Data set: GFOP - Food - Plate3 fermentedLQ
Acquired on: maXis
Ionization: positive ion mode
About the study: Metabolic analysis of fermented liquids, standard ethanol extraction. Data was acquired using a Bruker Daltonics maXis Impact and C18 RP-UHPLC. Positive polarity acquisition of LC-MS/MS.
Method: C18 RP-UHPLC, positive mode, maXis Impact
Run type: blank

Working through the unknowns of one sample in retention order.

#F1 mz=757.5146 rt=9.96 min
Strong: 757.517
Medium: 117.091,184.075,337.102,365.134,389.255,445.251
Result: Tentatively the lipid PS O-34:5 (C40H70NO9P, [M+NH4]+).
Peak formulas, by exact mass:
757.517 C40H74N2O9P+ (precursor)
445.251 C21H38N2O6P+
117.091 C6H13O2+

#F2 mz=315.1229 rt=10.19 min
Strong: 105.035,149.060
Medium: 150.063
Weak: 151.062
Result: Likely Diethylene glycol dibenzoate, O=C(OCCOCCOC(=O)c1ccccc1)c1ccccc1 or a close isomer (C18H18O5, [M+H]+).
Peak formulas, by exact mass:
149.060 C9H9O2+ (loss of C9H10O3)
105.035 C7H5O+
Candidates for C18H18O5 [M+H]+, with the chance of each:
Diethylene glycol dibenzoate, O=C(OCCOCCOC(=O)c1ccccc1)c1ccccc1 0.42
something else 0.58

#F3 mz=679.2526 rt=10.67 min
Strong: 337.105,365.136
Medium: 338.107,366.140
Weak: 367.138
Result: Tentative formulas, best first: C40H39O10+ (100% of fragment height).

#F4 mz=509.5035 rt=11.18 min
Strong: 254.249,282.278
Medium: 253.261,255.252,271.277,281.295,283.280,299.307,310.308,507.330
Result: [M+H]+ of C32H64N2O2; a weak lead is N-[2-(tetradecanoylamino)ethyl]hexadecanamide, CCCCCCCCCCCCCCCC(=O)NCCNC(=O)CCCCCCCCCCCCC or something close to it. Class: Fatty Acyls.
Peak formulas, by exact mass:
299.307 C18H39N2O+
282.278 C18H36NO+
281.295 C18H37N2+
271.277 C16H35N2O+
254.249 C16H32NO+
Candidates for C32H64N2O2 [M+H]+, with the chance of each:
N-[2-(tetradecanoylamino)ethyl]hexadecanamide, CCCCCCCCCCCCCCCC(=O)NCCNC(=O)CCCCCCCCCCCCC 0.50
something else 0.50

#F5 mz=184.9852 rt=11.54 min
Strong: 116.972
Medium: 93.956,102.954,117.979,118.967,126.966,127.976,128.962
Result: Reads as inorganic or metal-containing ion.

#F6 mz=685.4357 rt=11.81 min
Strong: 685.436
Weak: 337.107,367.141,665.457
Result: Tentative composition C42H63NaO4P+. This ion alone may not settle the call.

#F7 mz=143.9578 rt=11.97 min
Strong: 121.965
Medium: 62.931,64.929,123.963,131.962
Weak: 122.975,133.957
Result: Reads as inorganic or metal-containing ion.

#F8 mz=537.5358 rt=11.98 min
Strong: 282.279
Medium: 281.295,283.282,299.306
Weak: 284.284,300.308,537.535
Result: [M+H]+ of C34H68N2O2; a weak lead is N-[2-(hexadecanoylamino)ethyl]hexadecanamide, CCCCCCCCCCCCCCCC(=O)NCCNC(=O)CCCCCCCCCCCCCCC or something close to it. Class: Fatty Acyls.
Peak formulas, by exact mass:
537.535 C34H69N2O2+ (precursor)
299.306 C18H39N2O+
282.279 C18H36NO+
281.295 C18H37N2+
Candidates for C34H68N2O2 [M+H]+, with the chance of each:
N-[2-(hexadecanoylamino)ethyl]hexadecanamide, CCCCCCCCCCCCCCCC(=O)NCCNC(=O)CCCCCCCCCCCCCCC 0.68
something else 0.32
